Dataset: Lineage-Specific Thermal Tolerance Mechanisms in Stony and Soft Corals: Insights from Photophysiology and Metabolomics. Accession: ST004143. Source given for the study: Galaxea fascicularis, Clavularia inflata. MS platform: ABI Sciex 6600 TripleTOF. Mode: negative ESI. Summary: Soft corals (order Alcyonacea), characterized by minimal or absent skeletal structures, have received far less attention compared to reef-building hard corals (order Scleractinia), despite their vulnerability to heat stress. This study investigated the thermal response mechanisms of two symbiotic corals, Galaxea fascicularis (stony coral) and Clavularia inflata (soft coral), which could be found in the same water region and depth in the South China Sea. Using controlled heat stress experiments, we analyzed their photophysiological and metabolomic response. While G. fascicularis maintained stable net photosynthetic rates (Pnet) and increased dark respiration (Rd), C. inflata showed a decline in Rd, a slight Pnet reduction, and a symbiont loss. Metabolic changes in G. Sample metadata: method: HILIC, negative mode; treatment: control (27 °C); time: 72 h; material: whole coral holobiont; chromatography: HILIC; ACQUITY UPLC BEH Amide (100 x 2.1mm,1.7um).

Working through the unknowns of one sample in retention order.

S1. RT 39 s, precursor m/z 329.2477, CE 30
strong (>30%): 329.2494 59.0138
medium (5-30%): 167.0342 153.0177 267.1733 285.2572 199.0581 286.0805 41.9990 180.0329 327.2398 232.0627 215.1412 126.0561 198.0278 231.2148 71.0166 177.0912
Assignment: Best ion formula, uncertain: C22H33O2-.

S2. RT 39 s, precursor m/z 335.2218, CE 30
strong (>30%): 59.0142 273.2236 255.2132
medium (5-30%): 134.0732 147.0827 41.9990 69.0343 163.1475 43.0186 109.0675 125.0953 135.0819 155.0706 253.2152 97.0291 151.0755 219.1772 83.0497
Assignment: A weak lead: FA 20:4;O2, C20H32O4, [M-H]-. (p = 0.54).
Peak assignments: 43.0186: C2H3O-; 59.0142: C2H3O2-; 69.0343: C4H5O-; 83.0497: C5H7O-; 97.0291: C5H5O2-; 109.0675: C7H9O-; 125.0953: C8H13O-; 135.0819: C9H11O-; 147.0827: C10H11O- (C10H20O3 lost); 151.0755: C9H11O2- (C11H20O2 lost); 155.0706: C8H11O3- (C12H20O lost); 163.1475: C12H19- (C8H12O4 lost); 219.1772: C15H23O- (C5H8O3 lost); 253.2152: C16H29O2- (C4H2O2 lost); 255.2132: C19H27- (CH4O4 lost); 273.2236: C19H29O- (CH2O3 lost)

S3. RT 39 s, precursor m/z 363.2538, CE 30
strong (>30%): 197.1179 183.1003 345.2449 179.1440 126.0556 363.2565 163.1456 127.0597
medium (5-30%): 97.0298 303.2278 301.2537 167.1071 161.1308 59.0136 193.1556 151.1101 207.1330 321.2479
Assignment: Likely formula C22H36O4 ([M-H]-, ion C22H35O4-). A better scan would help confirm this. (p = 0.76).
Peak assignments: 59.0136: C2H3O2-; 97.0298: C5H5O2-; 167.1071: C10H15O2- (C12H20O2 lost); 179.1440: C12H19O- (C10H16O3 lost); 197.1179: C11H17O3- (C11H18O lost); 301.2537: C21H33O- (CH2O3 lost); 345.2449: C22H33O3- (H2O lost); 363.2565: C22H35O4- precursor

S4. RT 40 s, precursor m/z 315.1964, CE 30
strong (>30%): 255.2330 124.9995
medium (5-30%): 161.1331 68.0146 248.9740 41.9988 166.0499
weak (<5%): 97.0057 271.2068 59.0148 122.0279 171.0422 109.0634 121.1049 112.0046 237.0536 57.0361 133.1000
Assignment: Composition C20H27O3-; not identified further. Another ion of the same compound would help confirm this. Some main peaks are unassigned, so the spectrum may be mixed.

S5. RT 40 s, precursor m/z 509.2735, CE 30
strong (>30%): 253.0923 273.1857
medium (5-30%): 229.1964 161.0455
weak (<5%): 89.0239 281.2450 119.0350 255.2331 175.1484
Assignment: Probably MGMG 18:5, C27H42O9, as [M-H]-. (p = 0.80).
Peak assignments: 89.0239: C3H5O3-; 161.0455: C6H9O5-; 229.1964: C17H25-; 253.0923: C9H17O8-; 273.1857: C18H25O2-

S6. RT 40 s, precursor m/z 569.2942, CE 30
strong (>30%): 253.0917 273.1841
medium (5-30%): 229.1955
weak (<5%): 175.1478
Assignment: Best ion formula, uncertain: C27H46NaO11-. Another ion of the same compound would help confirm this. (p = 0.70).
Peak assignments: 253.0917: C9H17O8-

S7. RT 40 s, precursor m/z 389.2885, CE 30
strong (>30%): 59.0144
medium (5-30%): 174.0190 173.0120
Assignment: Best ion formula, uncertain: C21H41O6-. A better scan would help confirm this. (p = 0.83).
Peak assignments: 59.0144: C2H3O2-

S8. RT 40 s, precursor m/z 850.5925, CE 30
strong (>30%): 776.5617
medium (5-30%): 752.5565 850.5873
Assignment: Probably PC O-38:6, C46H82NO7P, as [M+CH3COO]-. (p = 0.85).
Peak assignments: 752.5565: C43H79NO7P- (C5H6O2 lost); 850.5873: C48H85NO9P- precursor

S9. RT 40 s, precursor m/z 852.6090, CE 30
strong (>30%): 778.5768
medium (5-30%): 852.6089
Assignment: Best ion formula, uncertain: C48H87NO9P-. (p = 0.64)

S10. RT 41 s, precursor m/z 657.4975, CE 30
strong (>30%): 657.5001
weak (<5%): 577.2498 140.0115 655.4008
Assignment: Best ion formula, uncertain: C36H70N2O6P-. A better scan would help confirm this.

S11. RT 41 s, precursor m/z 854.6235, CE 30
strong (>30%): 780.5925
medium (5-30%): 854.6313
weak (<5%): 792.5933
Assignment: Best ion formula, uncertain: C48H89NO9P-. Likely class: Glycerophospholipids. (p = 0.84)

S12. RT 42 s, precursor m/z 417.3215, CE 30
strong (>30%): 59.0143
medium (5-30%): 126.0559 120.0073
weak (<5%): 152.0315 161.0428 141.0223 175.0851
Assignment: Best ion formula, uncertain: C23H45O6-. A better scan would help confirm this. (p = 0.88).
Peak assignments: 59.0143: C2H3O2-

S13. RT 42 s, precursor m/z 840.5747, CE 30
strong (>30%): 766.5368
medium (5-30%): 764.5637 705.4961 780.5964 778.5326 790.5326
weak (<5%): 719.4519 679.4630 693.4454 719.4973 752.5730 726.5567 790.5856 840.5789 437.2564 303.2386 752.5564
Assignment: Probably PC O-36:5;O, C44H80NO8P, as [M+CH3COO]-. A better scan would help confirm this. (p = 0.76).
Peak assignments: 766.5368: C43H77NO8P- (C3H6O2 lost); 778.5326: C44H77NO8P- (C2H6O2 lost); 790.5326: C45H77NO8P- (CH6O2 lost); 840.5789: C46H83NO10P- precursor

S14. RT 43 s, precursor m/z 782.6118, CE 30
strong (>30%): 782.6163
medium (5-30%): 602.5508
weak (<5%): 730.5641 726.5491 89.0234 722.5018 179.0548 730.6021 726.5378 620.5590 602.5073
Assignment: Likely formula C45H85NO9 ([M-H]-, ion C45H84NO9-). (p = 0.82).
Peak assignments: 89.0234: C3H5O3-; 179.0548: C6H11O6-; 602.5508: C39H72NO3- (C6H12O6 lost); 620.5590: C39H74NO4- (C6H10O5 lost); 726.5491: C41H76NO9- (C4H8 lost); 730.5641: C44H76NO7- (CH8O2 lost); 782.6163: C45H84NO9- precursor

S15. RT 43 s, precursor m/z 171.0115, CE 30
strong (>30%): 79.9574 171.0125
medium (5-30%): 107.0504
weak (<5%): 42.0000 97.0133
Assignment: Tentatively p-Toluenesulfonic acid, Cc1ccc(S(=O)(=O)O)cc1 or a related isomer (C7H8O3S, [M-H]-). (p = 0.53) The spectrum may be mixed.
Peak assignments: 107.0504: C7H7O- (O2S lost); 171.0125: C7H7O3S- precursor
Chance of each structure for C7H8O3S [M-H]-: p-Toluenesulfonic acid, Cc1ccc(S(=O)(=O)O)cc1 0.49; 2-Methylbenzenesulfonic acid, Cc1ccccc1S(=O)(=O)O 0.16; 3-methylbenzenesulfonic acid, Cc1cccc(S(=O)(=O)O)c1 0.10; none of these 0.25

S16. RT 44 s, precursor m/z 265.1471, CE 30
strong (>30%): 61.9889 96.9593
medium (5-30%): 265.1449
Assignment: Best ion formula, uncertain: C12H25O4S-. A better scan would help confirm this. Some main peaks are unassigned, so the spectrum may be mixed.

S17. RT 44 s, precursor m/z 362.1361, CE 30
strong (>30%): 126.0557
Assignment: Best ion formula, uncertain: C17H20N3O6-. Another ion of the same compound would help confirm this. (p = 0.73).
Peak assignments: 126.0557: C6H8NO2-

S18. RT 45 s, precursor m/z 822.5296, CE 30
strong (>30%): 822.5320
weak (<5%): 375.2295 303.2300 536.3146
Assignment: Best ion formula, uncertain: C45H77NO10P-. (p = 0.52).
Peak assignments: 303.2300: C20H31O2-; 536.3146: C29H47NO6P-; 822.5320: C45H77NO10P- precursor

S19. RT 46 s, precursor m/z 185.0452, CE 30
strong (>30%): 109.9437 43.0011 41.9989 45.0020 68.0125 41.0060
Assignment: Best ion formula, uncertain: C8H9O5-. A better scan would help confirm this. Some main peaks are unassigned, so the spectrum may be mixed.

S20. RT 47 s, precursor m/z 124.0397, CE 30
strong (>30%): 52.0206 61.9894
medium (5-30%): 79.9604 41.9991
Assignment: Best ion formula, uncertain: C6H6NO2-. (p = 0.80).
Peak assignments: 41.9991: CNO- (C5H6O lost); 52.0206: C3H2N- (C3H4O2 lost)

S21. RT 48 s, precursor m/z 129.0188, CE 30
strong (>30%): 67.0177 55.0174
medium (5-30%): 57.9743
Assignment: Likely formula C5H6O4 ([M-H]-, ion C5H5O4-). (p = 0.85).
Peak assignments: 55.0174: C3H3O- (C2H2O3 lost); 67.0177: C4H3O- (CH2O3 lost)
Chance of each structure for C5H6O4 [M-H]-: 4,5-Dioxopentanoic acid, O=CC(=O)CCC(=O)O 0.15; 2-hydroxy-3-(hydroxymethyl)-2H-furan-5-one, O=C1C=C(CO)C(O)O1 0.08; 4-hydroxy-5-hydroxymethylfuran-2(5H)-one, O=C1C=C(O)C(CO)O1 0.03; O=C1OC(O)C=C1CO (in silico) 0.03; none of these 0.71

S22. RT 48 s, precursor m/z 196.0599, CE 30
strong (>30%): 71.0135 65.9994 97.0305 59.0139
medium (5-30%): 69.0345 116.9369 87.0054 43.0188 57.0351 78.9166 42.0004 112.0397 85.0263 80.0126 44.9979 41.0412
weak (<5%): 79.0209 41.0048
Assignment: Best ion formula, uncertain: C9H10NO4-. Another ion of the same compound would help confirm this. (p = 0.58).
Peak assignments: 41.0412: C3H5- (C6H5NO4 lost); 42.0004: CNO- (C8H10O3 lost); 43.0188: C2H3O- (C7H7NO3 lost); 44.9979: CHO2- (C8H9NO2 lost); 57.0351: C3H5O- (C6H5NO3 lost); 59.0139: C2H3O2- (C7H7NO2 lost); 65.9994: C3NO- (C6H10O3 lost); 69.0345: C4H5O- (C5H5NO3 lost); 71.0135: C3H3O2- (C6H7NO2 lost); 80.0126: C4H2NO- (C5H8O3 lost); 97.0305: C5H5O2- (C4H5NO2 lost); 112.0397: C5H6NO2- (C4H4O2 lost)

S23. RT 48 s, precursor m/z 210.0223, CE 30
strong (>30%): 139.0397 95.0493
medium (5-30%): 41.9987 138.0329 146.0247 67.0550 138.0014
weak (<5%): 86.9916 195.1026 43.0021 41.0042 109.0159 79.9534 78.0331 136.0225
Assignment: Likely formula C9H9NO3S ([M-H]-, ion C9H8NO3S-). A better scan would help confirm this. (p = 0.72) The spectrum may be mixed.
Peak assignments: 41.9987: CNO- (C8H8O2S lost); 86.9916: C3H3OS- (C6H5NO2 lost); 95.0493: C6H7O- (C3HNO2S lost); 138.0014: C6H4NOS- (C3H4O2 lost); 139.0397: C7H7O3- (C2HNS lost)

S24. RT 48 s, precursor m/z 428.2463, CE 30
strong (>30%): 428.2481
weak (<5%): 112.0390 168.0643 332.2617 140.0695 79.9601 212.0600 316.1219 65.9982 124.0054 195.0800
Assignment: Best ion formula, uncertain: C20H39NNaO5S-. Another ion of the same compound would help confirm this. (p = 0.87).
Peak assignments: 65.9982: C3NO-; 140.0695: C5H11NNaO2-; 168.0643: C6H11NNaO3-; 212.0600: C6H14NO5S-; 316.1219: C12H23NNaO5S- (C8H16 lost); 332.2617: C18H38NO2S- (C2HNaO3 lost); 428.2481: C20H39NNaO5S- precursor

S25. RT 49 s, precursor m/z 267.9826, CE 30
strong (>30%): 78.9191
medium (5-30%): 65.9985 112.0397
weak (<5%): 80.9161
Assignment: Reads as inorganic or metal-containing ion. (p = 0.80)
